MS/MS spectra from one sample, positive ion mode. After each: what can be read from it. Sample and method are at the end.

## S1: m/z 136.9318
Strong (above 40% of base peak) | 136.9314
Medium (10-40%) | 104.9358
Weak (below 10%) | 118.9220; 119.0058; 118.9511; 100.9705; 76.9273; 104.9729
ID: Reads as inorganic or metal-containing ion. (p = 0.80). Retention 5.2 min.

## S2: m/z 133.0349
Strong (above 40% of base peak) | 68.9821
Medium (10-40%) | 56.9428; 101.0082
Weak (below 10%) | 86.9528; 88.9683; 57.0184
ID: Likely magnesium adduct ion: MgC3H9O4+. (p = 0.74). Retention 5.3 min.

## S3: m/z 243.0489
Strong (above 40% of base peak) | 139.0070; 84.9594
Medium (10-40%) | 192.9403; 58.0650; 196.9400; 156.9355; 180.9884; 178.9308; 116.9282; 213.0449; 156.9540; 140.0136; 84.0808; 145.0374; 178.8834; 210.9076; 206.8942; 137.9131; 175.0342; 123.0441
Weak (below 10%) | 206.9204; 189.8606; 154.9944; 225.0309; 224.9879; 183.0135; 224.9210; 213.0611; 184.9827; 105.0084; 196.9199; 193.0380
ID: No confident match or formula. Retention 5.4 min.

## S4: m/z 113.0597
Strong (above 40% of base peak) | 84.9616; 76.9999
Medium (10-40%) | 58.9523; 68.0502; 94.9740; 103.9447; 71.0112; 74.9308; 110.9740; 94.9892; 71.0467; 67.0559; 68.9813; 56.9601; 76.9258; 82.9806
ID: Ion C6H9O2+, likely [M+H]+ of C6H8O2; structure open. Some main peaks are unassigned, so the spectrum may be mixed. Retention 5.4 min.

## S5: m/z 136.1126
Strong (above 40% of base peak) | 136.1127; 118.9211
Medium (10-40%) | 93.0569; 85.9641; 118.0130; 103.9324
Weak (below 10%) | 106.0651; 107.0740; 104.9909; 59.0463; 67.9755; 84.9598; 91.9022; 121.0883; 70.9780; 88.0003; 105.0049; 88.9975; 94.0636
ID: Tentative composition C9H14N+. Retention 5.2 min.

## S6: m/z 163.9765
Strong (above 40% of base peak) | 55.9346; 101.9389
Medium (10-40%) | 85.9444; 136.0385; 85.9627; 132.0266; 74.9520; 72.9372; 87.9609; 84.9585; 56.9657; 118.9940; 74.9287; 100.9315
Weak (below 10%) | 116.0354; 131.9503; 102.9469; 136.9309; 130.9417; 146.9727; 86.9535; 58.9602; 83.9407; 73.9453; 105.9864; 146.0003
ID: Reads as inorganic or metal-containing ion. (p = 0.80). Retention 5.2 min.

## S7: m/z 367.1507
Strong (above 40% of base peak) | 229.0968 [C13H13N2O2+]; 188.0719 [C11H10NO2+]; 258.1155; 349.1353; 332.1147 [C17H18NO6+ loss of H2O + NH3]
Medium (10-40%) | 276.1211; 144.0800 [C10H10N+]; 218.0637; 290.9479; 237.1123 [C13H17O4+]; 285.1245 [C16H17N2O3+ loss of CH6O4]; 303.1312 [C13H21NO7+•]; 240.1001 [C12H16O5+•]; 202.0852 [C12H12NO2+]; 242.0866; 277.1276; 130.0657 [C9H8N+]; 131.0338 [C5H7O4+]; 271.1059 [C12H17NO6+•]; 312.8044; 117.0597; 206.0619; 296.0911 [C17H14NO4+ loss of H9NO3]; 316.8901; 239.9494; 331.1322; 326.9347; 154.0496 [C7H8NO3+]; 265.1020 [C9H17N2O7+]
Weak (below 10%) | 85.0271; 146.0626; 179.0756; 348.9586; 86.0211; 283.1077 [C16H15N2O3+ loss of CH8O4]; 215.0765
ID: Tentative composition C17H23N2O7+. (p = 0.60). Retention 5.4 min.
Candidates for C17H22N2O7 [M+H]+, with the chance of each: O=C(O)C(Cc1c[nH]c2ccccc12)NCC(=O)C(O)C(O)C(O)CO: 14%; Tryptophan 2-C-mannoside, NC(Cc1c(C2OC(CO)C(O)C(O)C2O)[nH]c2ccccc12)C(=O)O: 11%; Cc1cc(C)c2onc(CC(=O)NC3C(O)OC(CO)C(O)C3O)c2c1: 5%; Cc1cc2onc(CC(=O)NC3C(O)OC(CO)C(O)C3O)c2cc1C: 5%; Cc1cc(C)c2c(CC(=O)NC3C(O)OC(CO)C(O)C3O)noc2c1: 5%; other: 60%

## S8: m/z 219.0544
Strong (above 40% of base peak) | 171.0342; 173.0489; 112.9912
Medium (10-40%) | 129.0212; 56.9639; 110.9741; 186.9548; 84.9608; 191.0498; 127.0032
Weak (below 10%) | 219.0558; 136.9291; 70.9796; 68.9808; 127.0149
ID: Likely calcium adduct ion: CaC7H15O5+. (p = 0.93). Retention 5.3 min.

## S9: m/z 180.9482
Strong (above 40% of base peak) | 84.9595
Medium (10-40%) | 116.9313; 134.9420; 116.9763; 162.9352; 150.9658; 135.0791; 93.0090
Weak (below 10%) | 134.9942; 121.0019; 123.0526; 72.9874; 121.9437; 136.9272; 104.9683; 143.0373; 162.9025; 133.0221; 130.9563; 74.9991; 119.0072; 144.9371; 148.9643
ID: Reads as inorganic or metal-containing ion. (p = 0.80). Retention 5.1 min.

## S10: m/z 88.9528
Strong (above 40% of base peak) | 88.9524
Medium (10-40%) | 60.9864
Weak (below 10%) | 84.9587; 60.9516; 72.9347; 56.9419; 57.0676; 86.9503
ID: Reads as inorganic or metal-containing ion. (p = 0.80). Retention 5.3 min.

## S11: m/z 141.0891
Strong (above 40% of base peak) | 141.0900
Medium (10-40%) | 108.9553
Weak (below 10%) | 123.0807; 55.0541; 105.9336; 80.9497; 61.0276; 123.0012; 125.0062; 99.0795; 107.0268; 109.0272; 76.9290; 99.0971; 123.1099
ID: Losses from the precursor: C2H2O to 99.0795. Retention 5.4 min.

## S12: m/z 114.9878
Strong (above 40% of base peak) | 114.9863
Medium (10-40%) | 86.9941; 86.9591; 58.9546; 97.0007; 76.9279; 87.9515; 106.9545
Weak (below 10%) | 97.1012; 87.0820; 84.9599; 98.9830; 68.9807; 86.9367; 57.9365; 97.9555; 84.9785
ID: Reads as inorganic or metal-containing ion. (p = 0.80). Retention 5.3 min.

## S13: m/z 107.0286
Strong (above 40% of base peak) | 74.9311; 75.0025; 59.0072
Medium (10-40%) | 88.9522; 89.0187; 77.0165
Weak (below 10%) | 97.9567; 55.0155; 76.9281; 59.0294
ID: Losses from the precursor: H2O to 89.0187, CH4O to 75.0025. Retention 5.3 min.

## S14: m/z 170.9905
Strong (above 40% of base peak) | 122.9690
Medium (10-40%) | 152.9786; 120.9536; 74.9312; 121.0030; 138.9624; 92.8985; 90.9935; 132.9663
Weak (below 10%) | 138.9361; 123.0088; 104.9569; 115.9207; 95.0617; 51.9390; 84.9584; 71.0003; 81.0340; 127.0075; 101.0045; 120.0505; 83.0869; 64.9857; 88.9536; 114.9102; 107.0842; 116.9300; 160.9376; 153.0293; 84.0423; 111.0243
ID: Reads as inorganic or metal-containing ion. (p = 0.80). Retention 5.2 min.

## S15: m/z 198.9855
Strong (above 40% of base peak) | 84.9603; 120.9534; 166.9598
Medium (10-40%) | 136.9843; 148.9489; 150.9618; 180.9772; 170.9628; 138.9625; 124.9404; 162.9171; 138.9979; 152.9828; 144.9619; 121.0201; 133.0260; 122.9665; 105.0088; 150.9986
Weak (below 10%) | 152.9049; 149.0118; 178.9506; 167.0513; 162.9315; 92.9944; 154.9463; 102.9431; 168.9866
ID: Reads as inorganic or metal-containing ion. This scan alone may not settle the call. (p = 0.78). Retention 5.1 min.

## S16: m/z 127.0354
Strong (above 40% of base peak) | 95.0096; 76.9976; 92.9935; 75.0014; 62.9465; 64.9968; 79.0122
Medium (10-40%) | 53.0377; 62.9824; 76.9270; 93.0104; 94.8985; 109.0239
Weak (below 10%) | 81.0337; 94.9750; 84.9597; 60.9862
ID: Likely magnesium adduct ion: MgC3H7N2O2+. (p = 0.71). Retention 5.1 min.

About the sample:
Organism: Mus musculus
Mass spectrometer: 6545 Q-TOF LC/MS
This injection: health: ARDS; treatment: ARDS, sham treatment; latitude and longitude as deposited: 40.00 N, 83.02 W; extract: chloroform-methanol-water (1:3:1); material: bronchoalveolar lavage fluid
Title: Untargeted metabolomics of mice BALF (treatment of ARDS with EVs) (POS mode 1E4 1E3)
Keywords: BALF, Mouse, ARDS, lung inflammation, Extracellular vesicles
